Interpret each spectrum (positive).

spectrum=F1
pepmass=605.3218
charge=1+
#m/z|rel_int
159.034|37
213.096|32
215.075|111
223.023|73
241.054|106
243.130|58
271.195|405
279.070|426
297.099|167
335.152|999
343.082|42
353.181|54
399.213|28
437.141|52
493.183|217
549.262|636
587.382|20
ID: Composition C33H51O6P2+; not identified further. A better scan would help confirm this. RT 62.4 min.

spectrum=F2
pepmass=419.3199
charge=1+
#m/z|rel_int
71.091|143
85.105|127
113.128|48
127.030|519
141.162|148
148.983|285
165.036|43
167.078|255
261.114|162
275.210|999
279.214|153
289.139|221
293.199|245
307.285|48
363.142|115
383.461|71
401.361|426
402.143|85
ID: Best ion formula, uncertain: C26H43O4+. This spectrum alone may not be enough to confirm it. Much of the strong signal is not assigned to this ion. RT 62.6 min.

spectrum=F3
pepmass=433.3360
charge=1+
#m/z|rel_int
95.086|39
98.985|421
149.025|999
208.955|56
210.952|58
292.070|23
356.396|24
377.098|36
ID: Best ion formula, uncertain: C27H45O4+. RT 62.1 min.
Fragment ions: 149.025 C8H5O3+
Structure candidates for C27H44O4 [M+H]+, most likely first: 2-O-decyl 1-O-nonyl benzene-1,2-dicarboxylate, CCCCCCCCCCOC(=O)c1ccccc1C(=O)OCCCCCCCCC: 0.16; not listed: 0.84

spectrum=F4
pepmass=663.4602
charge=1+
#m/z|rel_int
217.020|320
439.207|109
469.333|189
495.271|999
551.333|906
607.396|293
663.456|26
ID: [M+H]+ of C42H63O4P, probably Tris(2,4-di-tert-butylphenyl)phosphate, CC(C)(C)c1ccc(OP(=O)(Oc2ccc(C(C)(C)C)cc2C(C)(C)C)Oc2ccc(C(C)(C)C)cc2C(C)(C)C)c(C(C)(C)C)c1. Likely class: Organic phosphoric acids and derivatives. RT 63.3 min.
Fragment ions: 663.456 precursor; 607.396 C38H56O4P+ loss of C4H8; 551.333 C34H48O4P+; 495.271 C30H40O4P+; 439.207 C26H32O4P+
Structure candidates for C42H63O4P [M+H]+, most likely first: Tris(2,4-di-tert-butylphenyl)phosphate, CC(C)(C)c1ccc(OP(=O)(Oc2ccc(C(C)(C)C)cc2C(C)(C)C)Oc2ccc(C(C)(C)C)cc2C(C)(C)C)c(C(C)(C)C)c1: 0.79; tris(3,5-ditert-butylphenyl) phosphate, CC(C)(C)c1cc(OP(=O)(Oc2cc(C(C)(C)C)cc(C(C)(C)C)c2)Oc2cc(C(C)(C)C)cc(C(C)(C)C)c2)cc(C(C)(C)C)c1: 0.04; not listed: 0.17

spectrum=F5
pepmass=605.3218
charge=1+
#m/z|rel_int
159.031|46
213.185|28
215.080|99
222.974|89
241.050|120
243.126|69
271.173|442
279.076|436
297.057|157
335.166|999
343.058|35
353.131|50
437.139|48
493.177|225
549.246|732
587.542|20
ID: Composition C33H51O6P2+; not identified further. A better scan would help confirm this. RT 62.4 min.

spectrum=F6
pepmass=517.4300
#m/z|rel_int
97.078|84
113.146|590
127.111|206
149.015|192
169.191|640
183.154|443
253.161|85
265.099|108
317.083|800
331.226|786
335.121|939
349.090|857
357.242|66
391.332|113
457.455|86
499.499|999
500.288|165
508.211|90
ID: Best ion formula, uncertain: C33H57O4+. A better scan would help confirm this. Much of the strong signal is not assigned to this ion. RT 63.7 min.

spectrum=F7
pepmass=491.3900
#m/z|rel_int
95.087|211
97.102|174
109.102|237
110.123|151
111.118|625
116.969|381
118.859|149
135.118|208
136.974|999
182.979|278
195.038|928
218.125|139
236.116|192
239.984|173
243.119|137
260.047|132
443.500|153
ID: Small ions: 135.118 C10H15+, 111.118 C8H15+, 109.102 C8H13+, 97.102 C7H13+, 95.087 C7H11+. RT 62.8 min.

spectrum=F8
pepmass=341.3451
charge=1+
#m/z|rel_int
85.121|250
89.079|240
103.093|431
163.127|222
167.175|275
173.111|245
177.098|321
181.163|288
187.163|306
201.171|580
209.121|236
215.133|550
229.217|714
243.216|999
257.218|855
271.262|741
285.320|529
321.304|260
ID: Composition C22H45O2+; not identified further. A better scan would help confirm this. Much of the strong signal is not assigned to this ion. RT 62.8 min.

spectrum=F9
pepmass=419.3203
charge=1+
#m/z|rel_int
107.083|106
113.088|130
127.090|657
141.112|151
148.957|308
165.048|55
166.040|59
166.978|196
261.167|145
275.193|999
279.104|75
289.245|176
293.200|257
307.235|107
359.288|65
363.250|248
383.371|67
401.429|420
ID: Best ion formula, uncertain: C26H43O4+. A better scan would help confirm this. Much of the strong signal is not assigned to this ion. RT 63.9 min.

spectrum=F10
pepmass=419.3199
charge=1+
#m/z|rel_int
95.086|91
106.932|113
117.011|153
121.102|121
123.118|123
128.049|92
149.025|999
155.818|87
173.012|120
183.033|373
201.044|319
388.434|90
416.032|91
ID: Small ions: 123.118 C9H15+, 121.102 C9H13+, 95.086 C7H11+. RT 62.6 min.

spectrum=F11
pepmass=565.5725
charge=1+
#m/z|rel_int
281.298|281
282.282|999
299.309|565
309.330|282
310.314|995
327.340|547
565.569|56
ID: Likely N-[2-(hexadecanoylamino)ethyl]octadecanamide, CCCCCCCCCCCCCCCCCC(=O)NCCNC(=O)CCCCCCCCCCCCCCC or a close isomer (C36H72N2O2, [M+H]+). Likely class: Fatty Acyls. RT 62.1 min.
Fragment ions: 565.569 precursor; 327.340 C20H43N2O+; 310.314 C20H40NO+; 309.330 C20H41N2+; 299.309 C18H39N2O+; 282.282 C18H36NO+; 281.298 C18H37N2+
Structure candidates for C36H72N2O2 [M+H]+, most likely first: N-[2-(hexadecanoylamino)ethyl]octadecanamide, CCCCCCCCCCCCCCCCCC(=O)NCCNC(=O)CCCCCCCCCCCCCCC: 0.73; not listed: 0.27

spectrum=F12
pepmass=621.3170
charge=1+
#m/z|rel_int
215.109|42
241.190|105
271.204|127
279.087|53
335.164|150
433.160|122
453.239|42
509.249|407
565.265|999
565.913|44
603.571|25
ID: Composition C33H51O7P2+; not identified further. A better scan would help confirm this. RT 63.2 min.

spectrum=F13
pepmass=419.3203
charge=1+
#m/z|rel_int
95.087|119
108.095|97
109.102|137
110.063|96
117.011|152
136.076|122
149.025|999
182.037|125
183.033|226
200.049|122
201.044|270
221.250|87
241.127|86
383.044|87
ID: Best ion formula, uncertain: C26H43O4+. Likely class: Benzene and substituted derivatives. RT 63.8 min.
Fragment ions: 149.025 C8H5O3+; 109.102 C8H13+; 95.087 C7H11+

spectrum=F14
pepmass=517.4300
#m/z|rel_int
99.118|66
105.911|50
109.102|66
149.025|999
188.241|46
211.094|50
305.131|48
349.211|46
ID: Best ion formula, uncertain: C33H57O4+. Likely class: Benzene and substituted derivatives. RT 63.7 min.
Fragment ions: 149.025 C8H5O3+; 109.102 C8H13+; 99.118 C7H15+

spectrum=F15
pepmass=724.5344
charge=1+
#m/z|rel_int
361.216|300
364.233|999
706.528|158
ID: Best ion formula, uncertain: C41H75NO7P+. A better scan would help confirm this. RT 63.5 min.

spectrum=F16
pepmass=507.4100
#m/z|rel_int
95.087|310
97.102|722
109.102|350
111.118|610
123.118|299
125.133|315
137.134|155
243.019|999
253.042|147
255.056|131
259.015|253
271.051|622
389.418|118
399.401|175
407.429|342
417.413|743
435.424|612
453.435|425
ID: Small ions: 137.134 C10H17+, 125.133 C9H17+, 123.118 C9H15+, 111.118 C8H15+, 109.102 C8H13+, 97.102 C7H13+, 95.087 C7H11+. RT 61.7 min.

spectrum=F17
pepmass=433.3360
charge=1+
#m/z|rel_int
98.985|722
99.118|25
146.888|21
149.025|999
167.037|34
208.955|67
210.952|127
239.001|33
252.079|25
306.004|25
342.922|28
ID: Best ion formula, uncertain: C27H45O4+. RT 63.1 min.
Fragment ions: 149.025 C8H5O3+
Structure candidates for C27H44O4 [M+H]+, most likely first: 2-O-decyl 1-O-nonyl benzene-1,2-dicarboxylate, CCCCCCCCCCOC(=O)c1ccccc1C(=O)OCCCCCCCCC: 0.16; not listed: 0.84

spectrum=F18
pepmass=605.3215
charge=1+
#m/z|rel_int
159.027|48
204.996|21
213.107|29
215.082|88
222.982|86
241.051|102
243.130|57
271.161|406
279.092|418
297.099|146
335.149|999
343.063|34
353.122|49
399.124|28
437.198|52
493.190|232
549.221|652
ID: Composition C33H51O6P2+; not identified further. A better scan would help confirm this. RT 63.4 min.

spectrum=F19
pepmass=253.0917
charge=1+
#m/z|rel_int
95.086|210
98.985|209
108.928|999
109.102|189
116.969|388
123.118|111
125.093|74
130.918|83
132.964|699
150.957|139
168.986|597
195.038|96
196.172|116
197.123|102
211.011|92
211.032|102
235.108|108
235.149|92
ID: Small ions: 123.118 C9H15+, 109.102 C8H13+, 95.086 C7H11+. RT 62.7 min.

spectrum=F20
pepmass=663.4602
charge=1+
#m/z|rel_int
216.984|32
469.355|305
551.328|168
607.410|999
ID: Composition C42H64O4P+; not identified further. A better scan would help confirm this. RT 63.3 min.

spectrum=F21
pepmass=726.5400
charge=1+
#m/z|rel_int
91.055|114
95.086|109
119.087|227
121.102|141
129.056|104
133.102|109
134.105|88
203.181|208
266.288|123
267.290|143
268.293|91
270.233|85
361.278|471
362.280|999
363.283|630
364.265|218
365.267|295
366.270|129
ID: Best ion formula, uncertain: C41H75NO7P+. The selected precursor is its M+2 isotope peak. RT 63.8 min.

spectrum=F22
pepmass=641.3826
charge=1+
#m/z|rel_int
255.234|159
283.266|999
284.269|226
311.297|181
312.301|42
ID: Tentative formulas, best first: C30H57O14+ (score 0.08, explains 46%). RT 64.0 min.

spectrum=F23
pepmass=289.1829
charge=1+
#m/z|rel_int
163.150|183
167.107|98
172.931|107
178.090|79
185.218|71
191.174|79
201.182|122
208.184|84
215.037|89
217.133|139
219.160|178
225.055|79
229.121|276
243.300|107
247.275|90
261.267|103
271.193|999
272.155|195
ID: Precursor loses NH3 to 272.155. Small ions: 163.150 C12H19+. RT 62.0 min.

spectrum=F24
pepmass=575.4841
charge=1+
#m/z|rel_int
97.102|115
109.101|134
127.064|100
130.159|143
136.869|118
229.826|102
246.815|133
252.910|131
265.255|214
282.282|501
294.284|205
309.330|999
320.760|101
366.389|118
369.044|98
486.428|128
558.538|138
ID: Small ions: 97.102 C7H13+. Tentative formulas, best first: C35H63N2O4+ (score 0.11, explains 45%). RT 64.1 min.

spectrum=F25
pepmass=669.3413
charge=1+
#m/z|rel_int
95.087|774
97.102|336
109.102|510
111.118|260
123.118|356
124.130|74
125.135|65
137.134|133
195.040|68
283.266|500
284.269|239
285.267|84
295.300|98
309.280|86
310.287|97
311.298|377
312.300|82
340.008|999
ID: Small ions: 137.134 C10H17+, 123.118 C9H15+, 111.118 C8H15+, 109.102 C8H13+, 97.102 C7H13+, 95.087 C7H11+. RT 64.1 min.

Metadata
Sample origin: Mus musculus
Instrument: LTQ Orbitrap Velos
Preparation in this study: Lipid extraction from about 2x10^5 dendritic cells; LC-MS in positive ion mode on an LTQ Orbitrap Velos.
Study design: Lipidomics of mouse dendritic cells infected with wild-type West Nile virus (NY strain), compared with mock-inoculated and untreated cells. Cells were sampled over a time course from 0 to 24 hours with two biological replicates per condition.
Treatment: West Nile virus wild type (WNV-NY)
Time: 4 h
Material: dendritic cells
Method: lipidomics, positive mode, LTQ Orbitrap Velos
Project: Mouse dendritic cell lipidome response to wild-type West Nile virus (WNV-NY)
